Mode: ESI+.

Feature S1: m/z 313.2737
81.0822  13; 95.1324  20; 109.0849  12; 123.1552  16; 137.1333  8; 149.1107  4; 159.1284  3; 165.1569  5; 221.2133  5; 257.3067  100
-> Composition C19H37O3+; not identified further. This scan alone may not settle the call. RT = 57.3 min

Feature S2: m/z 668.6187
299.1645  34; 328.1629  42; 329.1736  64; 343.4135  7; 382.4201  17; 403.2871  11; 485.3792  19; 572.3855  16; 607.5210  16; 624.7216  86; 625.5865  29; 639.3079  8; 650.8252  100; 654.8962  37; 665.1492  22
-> Composition C41H82NO5+; not identified further. This scan alone may not settle the call. RT = 58.1 min

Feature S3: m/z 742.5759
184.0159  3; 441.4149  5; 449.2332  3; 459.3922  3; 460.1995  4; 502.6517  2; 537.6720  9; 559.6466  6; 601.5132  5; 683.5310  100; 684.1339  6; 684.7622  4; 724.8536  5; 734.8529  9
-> Best ion formula, uncertain: C42H81NO7P+. This scan alone may not settle the call. RT = 58.1 min

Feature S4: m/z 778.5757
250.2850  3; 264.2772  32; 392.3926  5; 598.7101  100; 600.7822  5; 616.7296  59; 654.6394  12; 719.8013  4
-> Best ion formula, uncertain: C45H81NO7P+. Some main peaks are unassigned, so the spectrum may be mixed. RT = 58.2 min

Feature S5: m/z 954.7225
252.2690  14 = C17H34N+; 264.2688  100 = C18H34N+; 282.2794  15 = C18H36NO+; 600.6083  2; 612.6077  4 = C42H78NO+; 614.6240  7 = C42H80NO+; 630.6186  6 = C42H80NO2+
-> A weak lead: Hex2Cer 42:2;O2, C54H101NO13, [M+H-H2O]+. RT = 58.3 min

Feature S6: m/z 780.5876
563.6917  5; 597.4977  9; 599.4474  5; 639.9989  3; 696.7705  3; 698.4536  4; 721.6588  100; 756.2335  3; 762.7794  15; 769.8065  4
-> Best ion formula, uncertain: C45H83NO7P+. This scan alone may not settle the call. Some main peaks are unassigned, so the spectrum may be mixed. RT = 58.3 min

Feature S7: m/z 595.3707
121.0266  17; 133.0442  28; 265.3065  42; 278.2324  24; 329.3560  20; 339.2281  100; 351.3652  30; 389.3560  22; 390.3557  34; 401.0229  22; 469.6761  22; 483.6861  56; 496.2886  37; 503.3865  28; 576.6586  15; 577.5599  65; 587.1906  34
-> Composition C40H52O2P+; not identified further. This scan alone may not settle the call. RT = 58.4 min

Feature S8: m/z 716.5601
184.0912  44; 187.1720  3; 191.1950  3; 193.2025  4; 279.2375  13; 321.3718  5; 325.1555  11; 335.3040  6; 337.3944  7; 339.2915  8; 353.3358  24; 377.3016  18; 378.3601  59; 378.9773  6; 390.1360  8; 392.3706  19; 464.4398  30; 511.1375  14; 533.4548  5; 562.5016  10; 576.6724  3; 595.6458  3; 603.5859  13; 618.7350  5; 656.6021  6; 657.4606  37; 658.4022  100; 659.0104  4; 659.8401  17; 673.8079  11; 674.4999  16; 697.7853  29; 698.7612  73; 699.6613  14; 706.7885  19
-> Best ion formula, uncertain: C40H79NO7P+. RT = 58.5 min

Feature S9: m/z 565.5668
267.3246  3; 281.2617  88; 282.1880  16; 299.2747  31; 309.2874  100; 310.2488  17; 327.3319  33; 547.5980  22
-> Composition C36H73N2O2+; not identified further. This scan alone may not settle the call. RT = 58.6 min

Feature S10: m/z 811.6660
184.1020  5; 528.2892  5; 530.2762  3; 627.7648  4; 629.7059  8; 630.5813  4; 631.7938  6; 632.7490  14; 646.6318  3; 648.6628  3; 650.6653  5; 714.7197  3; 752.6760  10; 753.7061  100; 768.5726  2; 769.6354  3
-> Composition C47H92N2O6P+; not identified further. This scan alone may not settle the call. Some main peaks are unassigned, so the spectrum may be mixed. RT = 58.7 min

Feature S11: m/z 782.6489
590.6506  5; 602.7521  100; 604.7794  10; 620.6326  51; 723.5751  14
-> Composition C46H88NO8+; not identified further. This scan alone may not settle the call. Some main peaks are unassigned, so the spectrum may be mixed. RT = 58.7 min

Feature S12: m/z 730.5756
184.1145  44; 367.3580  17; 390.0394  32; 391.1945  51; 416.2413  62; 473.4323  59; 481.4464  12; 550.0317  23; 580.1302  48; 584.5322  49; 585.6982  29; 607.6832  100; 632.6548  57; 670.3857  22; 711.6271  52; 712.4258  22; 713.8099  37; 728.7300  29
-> Composition C41H81NO7P+; not identified further. This scan alone may not settle the call. RT = 58.9 min

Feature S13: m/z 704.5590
183.9746  11; 269.3003  2; 313.2337  20; 335.8653  2; 364.2413  5; 365.2289  2; 392.3510  100 = C25H46NO2+; 563.6181  5; 646.7971  3; 662.6033  4; 667.9224  3; 685.9338  7; 686.7666  13; 695.0731  2; 696.1649  3
-> [M+H]+ of PE O-34:1, C39H78NO7P. This scan alone may not settle the call. RT = 59.0 min

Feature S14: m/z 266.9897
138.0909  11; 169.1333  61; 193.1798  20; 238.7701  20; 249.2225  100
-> Reads as inorganic or metal-containing ion. This scan alone may not settle the call. RT = 59.0 min

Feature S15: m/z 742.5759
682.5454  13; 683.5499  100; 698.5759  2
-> Best ion formula, uncertain: C42H81NO7P+. This scan alone may not settle the call. Some main peaks are unassigned, so the spectrum may be mixed. RT = 59.1 min

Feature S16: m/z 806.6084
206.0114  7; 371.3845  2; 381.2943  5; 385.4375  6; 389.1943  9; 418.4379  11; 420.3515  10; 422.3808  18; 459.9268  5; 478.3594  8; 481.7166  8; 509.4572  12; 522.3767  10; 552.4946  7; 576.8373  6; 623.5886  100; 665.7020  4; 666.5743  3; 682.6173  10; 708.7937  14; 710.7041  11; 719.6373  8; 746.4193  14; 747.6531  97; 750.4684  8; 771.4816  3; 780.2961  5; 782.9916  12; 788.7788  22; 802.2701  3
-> Composition C47H85NO7P+; not identified further. This scan alone may not settle the call. RT = 59.1 min

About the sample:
Source: Homo sapiens
Mass spectrometer: LTQ Orbitrap Velos
Study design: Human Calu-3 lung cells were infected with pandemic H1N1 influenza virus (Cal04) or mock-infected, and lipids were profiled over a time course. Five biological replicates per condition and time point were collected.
Extract: MPLEx chloroform/methanol, organic phase (lipids)
Strain: Calu-3
Treatment: mock infection
Method: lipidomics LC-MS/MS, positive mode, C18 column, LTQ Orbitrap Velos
Time: 0 h
Material: cultured lung cells, lipid extract
Title: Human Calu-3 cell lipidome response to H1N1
Keywords: omics, lipidomics, H7N9
